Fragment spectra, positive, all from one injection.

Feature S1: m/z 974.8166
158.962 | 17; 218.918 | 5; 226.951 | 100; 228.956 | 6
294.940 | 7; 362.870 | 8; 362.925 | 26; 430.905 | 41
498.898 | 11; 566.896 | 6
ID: Ion formula probably C63H108NO6+. This scan alone may not settle the call. Some main peaks are unassigned, so the spectrum may be mixed. Retention 10.9 min.

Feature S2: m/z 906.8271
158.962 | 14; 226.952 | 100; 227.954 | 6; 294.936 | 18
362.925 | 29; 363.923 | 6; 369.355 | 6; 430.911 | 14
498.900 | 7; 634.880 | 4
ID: Likely salt cluster ion: C13H13O26Na14+. This scan alone may not settle the call. Retention 11.7 min.

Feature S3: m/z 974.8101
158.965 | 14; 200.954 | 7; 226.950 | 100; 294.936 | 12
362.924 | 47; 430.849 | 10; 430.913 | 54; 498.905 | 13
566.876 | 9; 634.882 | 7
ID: Likely salt cluster ion: C14H10O24F6Na13+. This scan alone may not settle the call. Retention 12.0 min.

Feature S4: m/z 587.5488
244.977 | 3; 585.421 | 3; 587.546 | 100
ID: Likely inorganic or metal-containing ion. This scan alone may not settle the call. Retention 10.7 min.

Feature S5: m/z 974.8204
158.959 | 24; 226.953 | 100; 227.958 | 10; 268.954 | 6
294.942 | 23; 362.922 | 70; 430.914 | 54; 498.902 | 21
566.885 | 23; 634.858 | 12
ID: Likely salt cluster ion: C14H14O28Na15+. Retention 11.5 min.

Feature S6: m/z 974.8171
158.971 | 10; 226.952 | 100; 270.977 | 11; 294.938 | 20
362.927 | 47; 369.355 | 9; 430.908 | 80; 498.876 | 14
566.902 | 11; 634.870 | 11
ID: Likely salt cluster ion: C14H14O28Na15+. Retention 11.0 min.

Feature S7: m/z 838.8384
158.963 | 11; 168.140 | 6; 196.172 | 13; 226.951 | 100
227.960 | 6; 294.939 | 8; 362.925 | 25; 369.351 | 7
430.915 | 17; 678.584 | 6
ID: Likely salt cluster ion: C12H8O20F6Na11+. Retention 11.3 min.

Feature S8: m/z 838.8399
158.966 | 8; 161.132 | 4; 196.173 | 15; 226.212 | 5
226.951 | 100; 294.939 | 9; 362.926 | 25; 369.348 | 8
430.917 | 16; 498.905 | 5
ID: Likely salt cluster ion: C12H8O20F6Na11+. Retention 11.3 min.

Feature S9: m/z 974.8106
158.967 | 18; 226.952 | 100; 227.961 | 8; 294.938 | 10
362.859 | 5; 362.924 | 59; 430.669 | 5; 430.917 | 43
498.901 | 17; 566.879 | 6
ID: Likely salt cluster ion: C14H10O24F6Na13+. Retention 11.7 min.

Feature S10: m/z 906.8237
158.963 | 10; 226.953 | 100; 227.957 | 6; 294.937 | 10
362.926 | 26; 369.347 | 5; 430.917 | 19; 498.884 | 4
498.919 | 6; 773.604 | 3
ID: Likely salt cluster ion: C13H13O26Na14+. Retention 11.2 min.

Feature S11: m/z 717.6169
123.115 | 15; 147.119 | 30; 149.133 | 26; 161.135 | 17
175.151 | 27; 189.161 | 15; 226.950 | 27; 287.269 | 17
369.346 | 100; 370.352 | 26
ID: Fragments with one fitting formula: 149.133 C11H17+. Formula: undetermined. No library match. Retention 11.0 min.

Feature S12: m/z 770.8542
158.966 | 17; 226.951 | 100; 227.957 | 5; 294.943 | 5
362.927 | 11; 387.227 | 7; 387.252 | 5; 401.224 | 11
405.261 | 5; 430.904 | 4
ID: Likely salt cluster ion: C11H7O18F6Na10+. Retention 11.0 min.

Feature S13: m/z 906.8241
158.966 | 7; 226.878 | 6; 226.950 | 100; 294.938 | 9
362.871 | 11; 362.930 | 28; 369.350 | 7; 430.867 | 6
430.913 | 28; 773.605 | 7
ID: Likely salt cluster ion: C13H13O26Na14+. This scan alone may not settle the call. Retention 11.1 min.

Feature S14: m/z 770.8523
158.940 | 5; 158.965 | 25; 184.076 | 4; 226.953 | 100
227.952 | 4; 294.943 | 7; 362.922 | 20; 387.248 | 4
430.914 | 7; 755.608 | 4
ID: Likely salt cluster ion: C11H7O18F6Na10+. This scan alone may not settle the call. Retention 11.6 min.

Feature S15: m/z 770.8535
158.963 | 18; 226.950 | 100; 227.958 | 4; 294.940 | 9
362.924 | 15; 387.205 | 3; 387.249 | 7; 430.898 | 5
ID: Likely salt cluster ion: C11H7O18F6Na10+. Retention 11.6 min.

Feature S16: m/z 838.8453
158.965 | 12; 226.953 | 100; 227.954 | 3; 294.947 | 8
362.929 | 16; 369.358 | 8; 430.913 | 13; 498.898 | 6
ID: Likely salt cluster ion: C12H8O20F6Na11+. Retention 10.7 min.

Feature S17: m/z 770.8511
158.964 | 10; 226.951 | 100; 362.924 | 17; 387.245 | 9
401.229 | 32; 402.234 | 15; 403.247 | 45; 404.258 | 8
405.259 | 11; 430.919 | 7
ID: Likely salt cluster ion: C11H7O18F6Na10+. This scan alone may not settle the call. Retention 10.4 min.

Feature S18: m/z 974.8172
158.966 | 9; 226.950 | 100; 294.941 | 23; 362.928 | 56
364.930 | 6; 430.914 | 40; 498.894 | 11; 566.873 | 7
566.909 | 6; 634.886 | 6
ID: Likely salt cluster ion: C14H14O28Na15+. Retention 11.9 min.

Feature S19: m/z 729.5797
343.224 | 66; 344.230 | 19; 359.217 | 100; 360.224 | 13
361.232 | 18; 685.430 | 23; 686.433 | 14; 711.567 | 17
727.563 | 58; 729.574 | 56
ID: Ranked ion formulas (unconfirmed): C44H77N2O6+ (score 0.09, explains 64%). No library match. Retention 11.3 min.

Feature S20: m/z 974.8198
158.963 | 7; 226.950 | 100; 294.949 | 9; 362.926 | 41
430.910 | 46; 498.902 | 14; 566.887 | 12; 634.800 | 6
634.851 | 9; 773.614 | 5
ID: Likely salt cluster ion: C14H14O28Na15+. Retention 11.8 min.

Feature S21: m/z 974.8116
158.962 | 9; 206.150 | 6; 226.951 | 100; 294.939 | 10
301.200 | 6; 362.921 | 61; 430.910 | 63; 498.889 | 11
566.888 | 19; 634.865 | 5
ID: Likely salt cluster ion: C14H14O28Na15+. Retention 11.6 min.

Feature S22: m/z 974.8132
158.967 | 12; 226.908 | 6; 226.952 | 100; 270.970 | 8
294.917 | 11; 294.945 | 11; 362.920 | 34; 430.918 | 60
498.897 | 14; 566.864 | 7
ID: Likely salt cluster ion: C14H14O28Na15+. Retention 11.5 min.

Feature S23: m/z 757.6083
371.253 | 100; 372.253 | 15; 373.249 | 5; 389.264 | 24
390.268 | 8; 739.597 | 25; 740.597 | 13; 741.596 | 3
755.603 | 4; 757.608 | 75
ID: Mass differences fit H2O to 739.597. Ranked ion formulas (unconfirmed): C46H81N2O6+ (score 0.63, explains 69%). The first would be C46H80N2O6 as [M+H]+. If C46H81N2O6+: assigned ions: 739.597 C46H79N2O5+, 389.264 C19H37N2O6+, 373.249 C22H33N2O3+, 372.253 C23H34NO3+, 371.253 C19H35N2O5+. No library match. Retention 11.2 min.

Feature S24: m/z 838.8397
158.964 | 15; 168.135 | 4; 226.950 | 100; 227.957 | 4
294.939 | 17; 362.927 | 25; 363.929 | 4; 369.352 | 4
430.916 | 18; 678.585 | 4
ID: Likely salt cluster ion: C12H8O20F6Na11+. Retention 11.9 min.

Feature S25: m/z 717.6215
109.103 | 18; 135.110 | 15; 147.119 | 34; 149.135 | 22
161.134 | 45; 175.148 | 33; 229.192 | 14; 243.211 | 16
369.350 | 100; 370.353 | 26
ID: Formula: undetermined. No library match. Retention 11.2 min.

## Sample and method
Source given for the study: animalia
MS platform: maXis
Preparation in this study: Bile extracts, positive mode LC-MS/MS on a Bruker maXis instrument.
Material: bile
Method: positive mode LC-MS/MS, maXis
Data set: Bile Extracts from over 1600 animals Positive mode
